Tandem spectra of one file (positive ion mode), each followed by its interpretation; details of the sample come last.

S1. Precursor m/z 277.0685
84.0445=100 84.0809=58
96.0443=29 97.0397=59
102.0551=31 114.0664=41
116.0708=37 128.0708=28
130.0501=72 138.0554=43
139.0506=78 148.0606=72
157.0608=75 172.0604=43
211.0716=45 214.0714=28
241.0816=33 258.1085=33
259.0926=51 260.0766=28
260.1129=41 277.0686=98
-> Small ions: 172.0604 C7H10NO4+, 157.0608 C6H9N2O3+, 148.0606 C5H10NO4+, 139.0506 C6H7N2O2+, 138.0554 C7H8NO2+, 130.0501 C5H8NO3+, 128.0708 C6H10NO2+, 116.0708 C5H10NO2+, 114.0664 C4H8N3O+, 102.0551 C4H8NO2+, 97.0397 C4H5N2O+, 96.0443 C5H6NO+, 84.0809 C5H10N+, 84.0445 C4H6NO+. Often a marker: 84.0809 (lysine or pipecolate immonium), 84.0445 (glutamate or glutamine fragment); isomers are possible. RT = 0.3 min

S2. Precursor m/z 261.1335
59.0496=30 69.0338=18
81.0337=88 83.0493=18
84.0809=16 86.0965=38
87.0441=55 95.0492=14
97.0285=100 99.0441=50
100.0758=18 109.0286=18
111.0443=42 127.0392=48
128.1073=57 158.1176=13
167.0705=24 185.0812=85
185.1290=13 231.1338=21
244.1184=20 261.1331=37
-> Small ions: 158.1176 C8H16NO2+, 128.1073 C7H14NO+, 127.0392 C6H7O3+, 111.0443 C6H7O2+, 100.0758 C5H10NO+, 99.0441 C5H7O2+, 97.0285 C5H5O2+, 95.0492 C6H7O+, 87.0441 C4H7O2+, 86.0965 C5H12N+, 84.0809 C5H10N+, 83.0493 C5H7O+, 81.0337 C5H5O+, 69.0338 C4H5O+, 59.0496 C3H7O+. Often a marker: 86.0965 (leucine or isoleucine immonium), 84.0809 (lysine or pipecolate immonium); isomers are possible. RT = 0.5 min

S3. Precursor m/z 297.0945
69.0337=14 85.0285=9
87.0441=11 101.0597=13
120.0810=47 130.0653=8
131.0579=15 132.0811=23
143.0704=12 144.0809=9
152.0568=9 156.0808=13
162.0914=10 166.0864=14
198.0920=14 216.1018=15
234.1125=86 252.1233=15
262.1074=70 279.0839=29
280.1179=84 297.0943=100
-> Mass differences fit H2O to 279.0839. Small ions: 166.0864 C9H12NO2+, 144.0809 C10H10N+, 143.0704 C7H11O3+, 132.0811 C9H10N+, 130.0653 C9H8N+, 120.0810 C8H10N+, 101.0597 C5H9O2+, 87.0441 C4H7O2+, 85.0285 C4H5O2+, 69.0337 C4H5O+. Often a marker: 120.0810 (phenylalanine immonium); isomers are possible. RT = 0.5 min

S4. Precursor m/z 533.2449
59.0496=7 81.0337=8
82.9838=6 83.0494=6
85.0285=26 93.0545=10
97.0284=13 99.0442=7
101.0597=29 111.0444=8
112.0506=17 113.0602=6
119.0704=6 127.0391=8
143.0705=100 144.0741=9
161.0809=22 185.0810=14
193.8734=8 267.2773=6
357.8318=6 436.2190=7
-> Formula candidates: C22H37N4O11+ (85% of fragment height). Small ions: 161.0809 C7H13O4+, 143.0705 C7H11O3+, 127.0391 C6H7O3+, 119.0704 C5H11O3+, 113.0602 C6H9O2+, 112.0506 C4H6N3O+, 111.0444 C6H7O2+, 101.0597 C5H9O2+, 99.0442 C5H7O2+, 97.0284 C5H5O2+, 93.0545 C3H9O3+, 85.0285 C4H5O2+, 83.0494 C5H7O+, 81.0337 C5H5O+, 59.0496 C3H7O+. RT = 0.6 min

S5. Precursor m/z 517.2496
59.0496=9 [C3H7O+] 73.9967=7
85.0285=37 [C4H5O2+] 101.0599=30 [C5H9O2+]
143.0705=100 [C7H11O3+] 144.0740=13
150.8453=8 161.0810=26 [C7H13O4+]
167.0711=11 [C9H11O3+] 185.0814=8 [C9H13O4+]
189.9026=8 294.7177=8
359.0138=7 394.4081=8
453.4428=8 474.6561=7
-> Best ion formula, uncertain: C21H41O14+. Another ion of the same compound would help confirm this. RT = 2.0 min

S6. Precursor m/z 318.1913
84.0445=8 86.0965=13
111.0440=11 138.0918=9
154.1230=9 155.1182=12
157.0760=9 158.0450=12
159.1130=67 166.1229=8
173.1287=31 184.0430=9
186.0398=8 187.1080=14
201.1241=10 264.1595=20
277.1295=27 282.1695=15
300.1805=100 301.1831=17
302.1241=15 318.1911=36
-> The ion is C15H28NO6+. A better scan would help confirm this. RT = 2.1 min

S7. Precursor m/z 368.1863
68.9159=3 70.0654=7 [C4H8N+]
72.0810=4 [C4H10N+] 82.0654=3
91.0542=6 [C7H7+] 95.0491=4
97.0511=3 107.0492=100 [C7H7O+]
108.0526=7 110.9750=3
120.0808=3 125.0968=4
177.0550=7 [C10H9O3+ (C12H17NO lost)] 177.9545=4
180.1021=6 [C10H14NO2+ (C12H12O2 lost)] 204.1382=4
244.1334=9 [C15H18NO2+ (C7H8O2 lost)] 245.1173=7 [C15H17O3+ (C7H9NO lost)]
262.1438=100 [C15H20NO3+ (C7H6O lost)] 263.1474=22
351.2143=10 368.1867=42 [C22H26NO4+ (precursor)]
-> C22H26NO4+; most likely C22H25NO4 as [M+H]+. No structure assigned. RT = 2.6 min

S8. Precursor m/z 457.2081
70.0654=100 [C4H8N+] 89.0596=3
112.0871=11 [C5H10N3+] 113.0710=62 [C5H9N2O+]
114.0552=8 [C5H8NO2+] 129.1137=10 [C5H13N4+]
130.0979=6 [C5H12N3O+] 131.0818=13 [C5H11N2O2+]
147.1246=4 155.0929=34 [C6H11N4O+]
156.0767=17 [C6H10N3O2+] 173.1034=34 [C6H13N4O2+]
223.0759=6 [C15H11O2+] 225.0910=21 [C15H13O2+]
226.0948=5 265.0860=5 [C17H13O3+ (C6H16N4O3 lost)]
267.1012=13 [C17H15O3+ (C6H14N4O3 lost)] 268.1047=4
283.0965=4 285.1120=6 [C17H17O4+ (C6H12N4O2 lost)]
439.1982=15 [C23H27N4O5+ (H2O lost)] 457.2083=89 [C23H29N4O6+ (precursor)]
-> Best ion formula, uncertain: C23H29N4O6+. Another ion of the same compound would help confirm this. RT = 2.8 min

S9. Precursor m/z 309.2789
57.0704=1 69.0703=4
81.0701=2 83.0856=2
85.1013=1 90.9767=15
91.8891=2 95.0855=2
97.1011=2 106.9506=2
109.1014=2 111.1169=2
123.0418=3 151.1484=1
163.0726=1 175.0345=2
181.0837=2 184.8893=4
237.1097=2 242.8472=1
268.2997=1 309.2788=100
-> Best ion formula, uncertain: C20H37O2+. Another ion of the same compound would help confirm this. RT = 6.5 min

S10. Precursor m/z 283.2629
55.0548=11 [C4H7+] 57.0703=40 [C4H9+]
60.0448=13 69.0702=28 [C5H9+]
71.0859=17 [C5H11+] 80.9480=100
81.0701=17 [C6H9+] 83.0857=25 [C6H11+]
85.1013=28 [C6H13+ (C12H22O2 lost)] 89.0597=25
90.9766=36 95.0855=16 [C7H11+ (C11H24O2 lost)]
97.0648=19 [C6H9O+ (C12H26O lost)] 97.1012=18 [C7H13+ (C11H22O2 lost)]
109.1013=27 [C8H13+ (C10H22O2 lost)] 111.0805=20 [C7H11O+ (C11H24O lost)]
123.0417=18 123.0805=14 [C8H11O+ (C10H24O lost)]
133.0863=11 184.8893=16
217.0815=13 240.2684=21
-> The ion is C18H35O2+. RT = 7.0 min
